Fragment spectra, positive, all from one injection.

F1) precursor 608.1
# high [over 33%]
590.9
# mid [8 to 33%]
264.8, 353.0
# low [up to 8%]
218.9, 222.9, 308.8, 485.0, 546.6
Likely inorganic or metal-containing ion. (p = 0.65). tR 9.2 min.

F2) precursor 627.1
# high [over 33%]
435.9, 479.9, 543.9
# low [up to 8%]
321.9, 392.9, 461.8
Likely inorganic or metal-containing ion. (p = 0.65). tR 10.6 min.

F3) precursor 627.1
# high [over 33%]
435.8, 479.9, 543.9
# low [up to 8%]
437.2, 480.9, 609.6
Likely inorganic or metal-containing ion. (p = 0.65). tR 10.6 min.

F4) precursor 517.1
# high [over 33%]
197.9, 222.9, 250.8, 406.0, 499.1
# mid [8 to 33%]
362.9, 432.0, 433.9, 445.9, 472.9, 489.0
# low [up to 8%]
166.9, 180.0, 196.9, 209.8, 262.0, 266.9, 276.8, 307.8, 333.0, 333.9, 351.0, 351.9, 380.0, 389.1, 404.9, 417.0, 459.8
Likely inorganic or metal-containing ion. (p = 0.65). tR 14.3 min.

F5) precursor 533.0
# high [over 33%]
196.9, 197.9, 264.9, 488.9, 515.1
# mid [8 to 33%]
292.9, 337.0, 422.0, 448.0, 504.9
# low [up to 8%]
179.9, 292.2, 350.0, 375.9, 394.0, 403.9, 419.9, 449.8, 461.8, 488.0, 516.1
Likely inorganic or metal-containing ion. (p = 0.65). tR 14.5 min.

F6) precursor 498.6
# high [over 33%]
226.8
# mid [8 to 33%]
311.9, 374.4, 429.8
Likely inorganic or metal-containing ion. (p = 0.65). tR 24.0 min.

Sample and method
Organism or sample type: Microcystis aeruginosa
MS platform: LCQ Classic
Dataset: Microcystis aeruginosa
Repository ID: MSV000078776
